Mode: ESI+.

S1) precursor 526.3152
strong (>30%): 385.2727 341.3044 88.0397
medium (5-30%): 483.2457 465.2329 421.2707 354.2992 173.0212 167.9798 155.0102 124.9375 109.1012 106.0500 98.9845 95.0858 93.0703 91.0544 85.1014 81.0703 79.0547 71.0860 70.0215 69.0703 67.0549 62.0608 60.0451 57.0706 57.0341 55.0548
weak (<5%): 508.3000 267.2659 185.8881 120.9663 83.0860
Ion formula C24H49NO9P+; adduct and structure open. It comes off at 335 s.
Annotated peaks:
- m/z 421.2707 C21H42O6P+
- m/z 385.2727 C18H42O6P+
- m/z 173.0212 C3H10O6P+
- m/z 155.0102 C3H8O5P+
- m/z 109.1012 C8H13+
- m/z 106.0500 C3H8NO3+
- m/z 98.9845 H4O4P+
- m/z 95.0858 C7H11+
- m/z 93.0703 C7H9+
- m/z 91.0544 C7H7+
- m/z 88.0397 C3H6NO2+
- m/z 85.1014 C6H13+
- m/z 83.0860 C6H11+
- m/z 81.0703 C6H9+
- m/z 79.0547 C6H7+
- m/z 71.0860 C5H11+
- m/z 69.0703 C5H9+
- m/z 67.0549 C5H7+
- m/z 62.0608 C2H8NO+
- m/z 60.0451 C2H6NO+
- m/z 57.0706 C4H9+
- m/z 57.0341 C3H5O+
- m/z 55.0548 C4H7+

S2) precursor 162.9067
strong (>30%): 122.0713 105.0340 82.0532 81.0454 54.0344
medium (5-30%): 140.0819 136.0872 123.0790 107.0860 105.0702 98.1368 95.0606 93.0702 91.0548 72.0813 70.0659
No confident match or formula. It comes off at 337 s.

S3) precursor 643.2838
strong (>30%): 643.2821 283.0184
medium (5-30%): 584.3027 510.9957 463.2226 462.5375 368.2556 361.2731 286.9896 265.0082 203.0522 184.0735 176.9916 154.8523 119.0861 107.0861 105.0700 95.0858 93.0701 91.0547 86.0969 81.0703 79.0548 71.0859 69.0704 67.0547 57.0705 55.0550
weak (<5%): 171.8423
Neutral losses: C6H12O6 to 463.2226. Low-mass fragments fit 119.0861 C9H11+, 107.0861 C8H11+, 105.0700 C8H9+, 95.0858 C7H11+, 93.0701 C7H9+, 91.0547 C7H7+, 86.0969 C5H12N+, 81.0703 C6H9+, 79.0548 C6H7+, 71.0859 C5H11+, 69.0704 C5H9+, 67.0547 C5H7+, 57.0705 C4H9+, 55.0550 C4H7+. Possible markers: 91.0547 (benzyl or tropylium). It comes off at 337 s.

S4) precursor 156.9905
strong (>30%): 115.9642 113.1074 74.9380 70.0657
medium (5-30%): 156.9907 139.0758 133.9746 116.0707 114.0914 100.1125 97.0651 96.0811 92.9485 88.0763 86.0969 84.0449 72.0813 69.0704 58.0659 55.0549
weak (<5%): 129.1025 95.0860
Likely inorganic or metal-containing ion. This scan alone may not settle the call. It comes off at 337 s.

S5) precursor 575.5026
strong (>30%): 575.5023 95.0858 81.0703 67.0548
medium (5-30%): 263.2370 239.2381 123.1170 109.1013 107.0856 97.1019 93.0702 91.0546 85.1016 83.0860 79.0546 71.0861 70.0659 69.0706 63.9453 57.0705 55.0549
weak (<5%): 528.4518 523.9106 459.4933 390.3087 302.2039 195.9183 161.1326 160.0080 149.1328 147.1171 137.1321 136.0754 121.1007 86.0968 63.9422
Low-mass fragments fit 161.1326 C12H17+, 149.1328 C11H17+, 147.1171 C11H15+, 123.1170 C9H15+, 109.1013 C8H13+, 107.0856 C8H11+, 97.1019 C7H13+, 95.0858 C7H11+, 93.0702 C7H9+, 91.0546 C7H7+, 86.0968 C5H12N+, 85.1016 C6H13+, 83.0860 C6H11+, 81.0703 C6H9+, 79.0546 C6H7+, 71.0861 C5H11+, 70.0659 C4H8N+, 69.0706 C5H9+, 67.0548 C5H7+, 57.0705 C4H9+, 55.0549 C4H7+. Possible markers: 91.0546 (benzyl or tropylium). It comes off at 338 s.

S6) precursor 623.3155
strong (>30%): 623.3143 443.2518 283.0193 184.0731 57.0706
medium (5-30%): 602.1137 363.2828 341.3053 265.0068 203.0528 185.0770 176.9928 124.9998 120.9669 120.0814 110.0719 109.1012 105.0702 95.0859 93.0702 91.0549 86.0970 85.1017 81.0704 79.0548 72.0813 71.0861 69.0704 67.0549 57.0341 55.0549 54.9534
Tentative formulas, best first: C31H47N2O11+ (93% of fragment height). Low-mass fragments fit 120.0814 C8H10N+, 109.1012 C8H13+, 105.0702 C8H9+, 95.0859 C7H11+, 93.0702 C7H9+, 91.0549 C7H7+, 86.0970 C5H12N+, 85.1017 C6H13+, 81.0704 C6H9+, 79.0548 C6H7+, 72.0813 C4H10N+, 71.0861 C5H11+, 69.0704 C5H9+, 67.0549 C5H7+, 57.0706 C4H9+, 57.0341 C3H5O+, 55.0549 C4H7+. Possible markers: 91.0549 (benzyl or tropylium). It comes off at 338 s.

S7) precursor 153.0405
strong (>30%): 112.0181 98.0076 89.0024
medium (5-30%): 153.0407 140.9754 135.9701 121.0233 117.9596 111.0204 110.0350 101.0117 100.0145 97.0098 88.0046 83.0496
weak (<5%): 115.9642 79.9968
Neutral losses: HNCO to 110.0350. Low-mass fragments fit 110.0350 C4H4N3O+, 83.0496 C5H7O+. It comes off at 339 s.

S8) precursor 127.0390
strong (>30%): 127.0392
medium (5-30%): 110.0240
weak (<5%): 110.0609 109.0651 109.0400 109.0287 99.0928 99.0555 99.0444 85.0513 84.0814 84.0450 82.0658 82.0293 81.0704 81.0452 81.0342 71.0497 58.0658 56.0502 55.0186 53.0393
Neutral losses: H2O to 109.0287, CO to 99.0444, CH2O2 to 81.0342, C2H2O3 to 53.0393. Low-mass fragments fit 109.0287 C6H5O2+, 99.0444 C5H7O2+, 82.0293 C4H4NO+, 81.0452 C4H5N2+, 81.0342 C5H5O+, 71.0497 C4H7O+, 55.0186 C3H3O+, 53.0393 C4H5+. It comes off at 339 s.

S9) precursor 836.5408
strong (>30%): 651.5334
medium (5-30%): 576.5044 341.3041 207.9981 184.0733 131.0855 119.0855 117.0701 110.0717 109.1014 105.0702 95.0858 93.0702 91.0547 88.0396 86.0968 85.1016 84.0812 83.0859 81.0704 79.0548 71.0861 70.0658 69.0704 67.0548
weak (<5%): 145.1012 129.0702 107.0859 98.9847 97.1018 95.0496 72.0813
Ion formula C46H79NO10P+; adduct and structure open. It comes off at 340 s.
Annotated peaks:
- m/z 184.0733 C5H15NO4P+
- m/z 145.1012 C11H13+
- m/z 131.0855 C10H11+
- m/z 129.0702 C10H9+
- m/z 119.0855 C9H11+
- m/z 117.0701 C9H9+
- m/z 109.1014 C8H13+
- m/z 107.0859 C8H11+
- m/z 105.0702 C8H9+
- m/z 98.9847 H4O4P+
- m/z 97.1018 C7H13+
- m/z 95.0858 C7H11+
- m/z 95.0496 C6H7O+
- m/z 93.0702 C7H9+
- m/z 91.0547 C7H7+
- m/z 88.0396 C3H6NO2+
- m/z 86.0968 C5H12N+
- m/z 85.1016 C6H13+
- m/z 84.0812 C5H10N+
- m/z 83.0859 C6H11+
- m/z 81.0704 C6H9+
- m/z 79.0548 C6H7+
- m/z 72.0813 C4H10N+
- m/z 71.0861 C5H11+
- m/z 70.0658 C4H8N+
- m/z 69.0704 C5H9+
- m/z 67.0548 C5H7+

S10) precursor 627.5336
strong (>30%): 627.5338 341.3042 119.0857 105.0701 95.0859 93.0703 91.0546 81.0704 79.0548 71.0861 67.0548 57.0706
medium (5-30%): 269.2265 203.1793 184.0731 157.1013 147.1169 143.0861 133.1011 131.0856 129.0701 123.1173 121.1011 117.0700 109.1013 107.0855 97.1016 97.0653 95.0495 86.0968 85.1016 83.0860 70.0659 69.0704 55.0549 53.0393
Low-mass fragments fit 157.1013 C12H13+, 147.1169 C11H15+, 143.0861 C11H11+, 133.1011 C10H13+, 131.0856 C10H11+, 129.0701 C10H9+, 123.1173 C9H15+, 121.1011 C9H13+, 119.0857 C9H11+, 117.0700 C9H9+, 109.1013 C8H13+, 107.0855 C8H11+, 105.0701 C8H9+, 97.1016 C7H13+, 97.0653 C6H9O+, 95.0859 C7H11+, 95.0495 C6H7O+, 93.0703 C7H9+, 91.0546 C7H7+, 86.0968 C5H12N+, 85.1016 C6H13+, 83.0860 C6H11+, 81.0704 C6H9+, 79.0548 C6H7+, 71.0861 C5H11+, 70.0659 C4H8N+, 69.0704 C5H9+, 67.0548 C5H7+, 57.0706 C4H9+, 55.0549 C4H7+, 53.0393 C4H5+. Possible markers: 91.0546 (benzyl or tropylium). It comes off at 341 s.

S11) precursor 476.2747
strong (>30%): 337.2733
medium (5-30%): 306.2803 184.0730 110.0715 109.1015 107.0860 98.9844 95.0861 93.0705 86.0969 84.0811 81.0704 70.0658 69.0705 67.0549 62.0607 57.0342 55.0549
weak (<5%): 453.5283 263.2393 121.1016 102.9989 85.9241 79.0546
Probably LPE 16:0, C21H44NO7P, as [M+Na]+. This ion alone may not settle the call. It comes off at 342 s.
Annotated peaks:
- m/z 337.2733 C19H38NaO3+
- m/z 306.2803 C20H36NO+
- m/z 121.1016 C9H13+
- m/z 109.1015 C8H13+
- m/z 107.0860 C8H11+
- m/z 95.0861 C7H11+
- m/z 93.0705 C7H9+
- m/z 86.0969 C5H12N+
- m/z 84.0811 C5H10N+
- m/z 81.0704 C6H9+
- m/z 79.0546 C6H7+
- m/z 70.0658 C4H8N+
- m/z 69.0705 C5H9+
- m/z 67.0549 C5H7+
- m/z 62.0607 C2H8NO+
- m/z 57.0342 C3H5O+
- m/z 55.0549 C4H7+

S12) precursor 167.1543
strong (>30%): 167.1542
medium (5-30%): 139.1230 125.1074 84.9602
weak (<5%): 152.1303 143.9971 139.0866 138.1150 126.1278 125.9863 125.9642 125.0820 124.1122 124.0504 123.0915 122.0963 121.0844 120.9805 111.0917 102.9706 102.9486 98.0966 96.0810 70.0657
Tentative composition C10H19N2+. This scan alone may not settle the call. It comes off at 342 s.
Annotated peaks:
- m/z 167.1542 precursor
- m/z 139.1230 C8H15N2+ (loss of C2H4)
- m/z 126.1278 C8H16N+ (loss of C2H3N)
- m/z 125.1074 C7H13N2+ (loss of C3H6)
- m/z 124.1122 C8H14N+ (loss of C2H5N)
- m/z 123.0915 C7H11N2+ (loss of C3H8)
- m/z 122.0963 C8H12N+ (loss of C2H7N)
- m/z 111.0917 C6H11N2+ (loss of C4H8)
- m/z 98.0966 C6H12N+ (loss of C4H7N)
- m/z 96.0810 C6H10N+ (loss of C4H9N)
- m/z 70.0657 C4H8N+ (loss of C6H11N)

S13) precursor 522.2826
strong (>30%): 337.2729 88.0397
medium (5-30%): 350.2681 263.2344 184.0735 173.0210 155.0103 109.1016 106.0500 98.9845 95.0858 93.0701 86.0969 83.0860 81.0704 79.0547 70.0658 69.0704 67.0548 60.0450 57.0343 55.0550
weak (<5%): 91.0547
Ion formula C24H45NO9P+; adduct and structure open. Likely class: Glycerophospholipids. It comes off at 342 s.
Annotated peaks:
- m/z 184.0735 C5H15NO4P+
- m/z 173.0210 C3H10O6P+
- m/z 155.0103 C3H8O5P+
- m/z 109.1016 C8H13+
- m/z 106.0500 C3H8NO3+
- m/z 98.9845 H4O4P+
- m/z 95.0858 C7H11+
- m/z 93.0701 C7H9+
- m/z 91.0547 C7H7+
- m/z 88.0397 C3H6NO2+
- m/z 86.0969 C5H12N+
- m/z 83.0860 C6H11+
- m/z 81.0704 C6H9+
- m/z 79.0547 C6H7+
- m/z 70.0658 C4H8N+
- m/z 69.0704 C5H9+
- m/z 67.0548 C5H7+
- m/z 60.0450 C2H6NO+
- m/z 57.0343 C3H5O+
- m/z 55.0550 C4H7+

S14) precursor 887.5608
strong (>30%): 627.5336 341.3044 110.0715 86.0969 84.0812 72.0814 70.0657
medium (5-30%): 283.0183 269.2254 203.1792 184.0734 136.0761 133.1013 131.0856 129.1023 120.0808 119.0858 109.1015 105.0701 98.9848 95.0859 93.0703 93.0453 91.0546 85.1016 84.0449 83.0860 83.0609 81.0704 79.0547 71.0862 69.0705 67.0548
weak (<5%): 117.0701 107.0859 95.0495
Low-mass fragments fit 136.0761 C8H10NO+, 133.1013 C10H13+, 131.0856 C10H11+, 120.0808 C8H10N+, 119.0858 C9H11+, 110.0715 C5H8N3+, 109.1015 C8H13+, 105.0701 C8H9+, 95.0859 C7H11+, 93.0703 C7H9+, 93.0453 C5H5N2+, 91.0546 C7H7+, 86.0969 C5H12N+, 85.1016 C6H13+, 84.0812 C5H10N+, 84.0449 C4H6NO+, 83.0860 C6H11+, 83.0609 C4H7N2+, 81.0704 C6H9+, 79.0547 C6H7+, 72.0814 C4H10N+, 71.0862 C5H11+, 70.0657 C4H8N+, 69.0705 C5H9+, 67.0548 C5H7+. Possible markers: 120.0808 (phenylalanine immonium), 110.0715 (histidine immonium), 91.0546 (benzyl or tropylium). It comes off at 342 s.

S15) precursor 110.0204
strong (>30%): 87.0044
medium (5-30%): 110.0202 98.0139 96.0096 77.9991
Reads as magnesium adduct ion (MgC2H4N3O+). This scan alone may not settle the call. It comes off at 343 s.

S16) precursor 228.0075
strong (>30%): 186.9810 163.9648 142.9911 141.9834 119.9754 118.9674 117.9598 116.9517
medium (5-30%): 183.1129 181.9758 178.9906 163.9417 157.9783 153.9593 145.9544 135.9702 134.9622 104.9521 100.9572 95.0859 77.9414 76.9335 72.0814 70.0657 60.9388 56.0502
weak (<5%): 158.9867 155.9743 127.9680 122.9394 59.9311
Likely inorganic or metal-containing ion. It comes off at 343 s.

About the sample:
Acquired on: Q Exactive Plus
Method: positive mode, C8 column, Q Exactive Plus
Run type: pooled QC
Data set: Leishmania-8-13-2020-Hamster-liver-gut-spleen-negative
